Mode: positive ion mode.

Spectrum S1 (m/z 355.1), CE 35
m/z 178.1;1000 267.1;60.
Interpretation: Best ion formula, uncertain: C12H23N2O6S2+. This ion alone may not settle the call. Retention 7.0 min.

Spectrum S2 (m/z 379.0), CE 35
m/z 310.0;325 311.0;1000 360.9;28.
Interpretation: Likely inorganic or metal-containing ion. This scan alone may not settle the call. Estimated probability 0.78. Retention 9.2 min.

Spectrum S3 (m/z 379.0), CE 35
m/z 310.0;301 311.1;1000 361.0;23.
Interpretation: Likely inorganic or metal-containing ion. This scan alone may not settle the call. Estimated probability 0.78. Retention 9.1 min.

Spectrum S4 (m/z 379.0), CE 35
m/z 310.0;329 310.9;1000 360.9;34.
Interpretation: Likely inorganic or metal-containing ion. This scan alone may not settle the call. Estimated probability 0.78. Retention 9.1 min.

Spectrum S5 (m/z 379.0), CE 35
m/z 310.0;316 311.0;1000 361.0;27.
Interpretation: Likely inorganic or metal-containing ion. This scan alone may not settle the call. Estimated probability 0.78. Retention 9.3 min.

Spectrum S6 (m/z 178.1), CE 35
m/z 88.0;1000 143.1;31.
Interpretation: Best ion formula, uncertain: C6H12NO3S+. Estimated probability 0.89. Retention 8.5 min.
Possible structures for C6H11NO3S [M+H]+ (probability): 5-methyl-1-oxido-1,4-thiazinan-1-ium-3-carboxylic acid, CC1C[S+]([O-])CC(C(=O)O)N1, p=0.11 | other, p=0.89

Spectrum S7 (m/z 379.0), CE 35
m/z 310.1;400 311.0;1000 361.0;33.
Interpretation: Likely inorganic or metal-containing ion. This scan alone may not settle the call. Estimated probability 0.78. Retention 9.1 min.

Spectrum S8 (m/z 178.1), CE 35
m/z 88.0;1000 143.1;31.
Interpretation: [M+H]+ of C6H11NO3S; best candidate, uncertain: 2-amino-3-prop-2-enylsulfinylpropanoic acid, C=CC[S+]([O-])CC(N)C(=O)O. Likely class: Carboxylic acids and derivatives. This scan alone may not settle the call. Estimated probability 0.51. Retention 7.5 min.
Possible structures for C6H11NO3S [M+H]+ (probability): 2-amino-3-prop-2-enylsulfinylpropanoic acid, C=CC[S+]([O-])CC(N)C(=O)O, p=0.51 | S-(1-Propenyl)-cysteine sulfoxide, CC=C[S+]([O-])CC(N)C(=O)O, p=0.08 | other, p=0.41

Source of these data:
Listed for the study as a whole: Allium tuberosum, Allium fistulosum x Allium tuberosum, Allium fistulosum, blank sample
Mass spectrometer: LTQ-FT (Thermo Fisher Scientific)
Run details: organism: Allium tuberosum; tissue: leaf; cultivar: Kinumidori
Data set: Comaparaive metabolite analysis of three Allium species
